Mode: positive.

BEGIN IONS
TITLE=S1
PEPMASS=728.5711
534.522 999 C35H68NO2+
535.525 352
324.312 316
552.534 291 C35H70NO3+
228.209 136
306.300 135
553.537 115
342.324 110
685.436 100
536.529 69
325.316 67
516.511 56 C35H66NO+
686.440 46
710.556 42 C41H76NO8+
END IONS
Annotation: Best ion formula, uncertain: C41H78NO9+. Retention 7.3 min.

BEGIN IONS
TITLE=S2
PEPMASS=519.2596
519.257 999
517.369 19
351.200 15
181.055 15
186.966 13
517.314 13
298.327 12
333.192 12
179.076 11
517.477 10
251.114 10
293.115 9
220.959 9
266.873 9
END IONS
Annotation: Ion formula C27H34F3N4O3+; adduct and structure open. This scan alone may not settle the call. Retention 7.5 min.

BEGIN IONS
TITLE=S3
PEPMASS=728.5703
534.522 999 C35H68NO2+
535.525 385
324.312 328
552.533 326 C35H70NO3+
685.438 162
228.209 151
342.323 133
306.300 123
553.536 122
536.528 81
686.441 79
325.315 78
516.511 60 C35H66NO+
710.558 49 C41H76NO8+
END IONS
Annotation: Best ion formula, uncertain: C41H78NO9+. Retention 7.2 min.

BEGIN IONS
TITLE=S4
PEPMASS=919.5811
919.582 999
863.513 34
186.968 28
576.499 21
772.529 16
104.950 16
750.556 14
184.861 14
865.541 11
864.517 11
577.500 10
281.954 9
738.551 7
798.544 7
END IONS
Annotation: Precursor loses 3 H2O to 865.541, C4H8 to 863.513. No formula scored well. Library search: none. Retention 7.5 min.

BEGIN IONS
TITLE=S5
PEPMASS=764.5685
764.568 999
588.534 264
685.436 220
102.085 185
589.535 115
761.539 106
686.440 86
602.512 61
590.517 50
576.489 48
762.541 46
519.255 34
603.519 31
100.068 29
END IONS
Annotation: Precursor loses C6H10O5 to 602.512, C6H8O6 to 588.534. No formula scored well. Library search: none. Retention 7.5 min.

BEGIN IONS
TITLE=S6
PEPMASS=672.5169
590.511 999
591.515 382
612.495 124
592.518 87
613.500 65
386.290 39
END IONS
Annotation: Likely inorganic or metal-containing ion. Retention 7.7 min.

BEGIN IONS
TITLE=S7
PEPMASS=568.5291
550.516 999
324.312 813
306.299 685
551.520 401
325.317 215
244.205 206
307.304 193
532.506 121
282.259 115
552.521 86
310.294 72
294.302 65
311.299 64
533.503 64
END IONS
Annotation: Precursor loses H2O to 550.516, 2 H2O to 532.506. No formula scored well. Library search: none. Retention 7.6 min.

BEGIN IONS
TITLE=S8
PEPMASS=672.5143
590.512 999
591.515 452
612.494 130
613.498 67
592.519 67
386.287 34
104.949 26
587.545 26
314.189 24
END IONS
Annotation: Likely inorganic or metal-containing ion. Retention 7.6 min.

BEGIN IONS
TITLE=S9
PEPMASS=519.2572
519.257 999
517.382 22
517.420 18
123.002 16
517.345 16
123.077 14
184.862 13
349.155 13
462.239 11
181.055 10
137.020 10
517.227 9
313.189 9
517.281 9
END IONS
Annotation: Ion formula C27H34F3N4O3+; adduct and structure open. This scan alone may not settle the call. Retention 7.4 min.

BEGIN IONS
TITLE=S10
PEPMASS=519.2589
519.258 999 C27H34F3N4O3+ precursor
184.860 31
123.078 27 C3H11N2O3+
293.115 16
104.949 15
209.922 15
221.095 14
251.110 14
517.371 13
517.277 13
503.235 13
337.088 12 C15H12F3N4O2+
461.324 12
305.122 10
END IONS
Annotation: Ion formula C27H34F3N4O3+; adduct and structure open. Class: Indoles and derivatives. This scan alone may not settle the call. Retention 7.5 min.

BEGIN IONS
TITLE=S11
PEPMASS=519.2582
519.259 999 C27H34F3N4O3+ precursor
517.372 29
517.463 25
463.241 16
307.206 14
437.202 14
193.058 12
380.162 11 C24H21F3N+
209.057 11 C12H8F3+
123.079 11
431.310 10
104.952 10
275.145 10
END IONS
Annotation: Ion formula C27H34F3N4O3+; adduct and structure open. This scan alone may not settle the call. Retention 7.4 min.

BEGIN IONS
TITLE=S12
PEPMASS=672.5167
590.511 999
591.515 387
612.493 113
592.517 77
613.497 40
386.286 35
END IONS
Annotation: Likely inorganic or metal-containing ion. Retention 7.7 min.

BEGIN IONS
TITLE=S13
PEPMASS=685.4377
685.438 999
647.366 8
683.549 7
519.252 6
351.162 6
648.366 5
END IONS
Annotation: Best ion formula, uncertain: C42H63NaO4P+. This ion alone may not settle the call. Retention 7.7 min.

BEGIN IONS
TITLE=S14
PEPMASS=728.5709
534.522 999 C35H68NO2+
535.525 382
324.312 324
552.534 259 C35H70NO3+
685.439 259
686.440 142
228.209 134
306.300 119
342.323 114
553.537 107
325.316 74
536.527 70
516.511 60 C35H66NO+
710.558 46 C41H76NO8+
END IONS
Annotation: Best ion formula, uncertain: C41H78NO9+. Retention 7.3 min.

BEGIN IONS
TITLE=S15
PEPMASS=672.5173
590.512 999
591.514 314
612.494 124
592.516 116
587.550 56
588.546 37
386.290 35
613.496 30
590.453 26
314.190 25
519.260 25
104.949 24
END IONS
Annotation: Likely inorganic or metal-containing ion. Retention 7.6 min.

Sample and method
Organism: Xenorhabdus hominickii
Mass spectrometer: impact HD
This injection: medium: DSMZ medium 1; extract: methanol; strain: DSM 17903; setting: growth temperature 28 C
Study: Untargeted LC-MS/MS bacterial exometabolome
Tags: Natural products
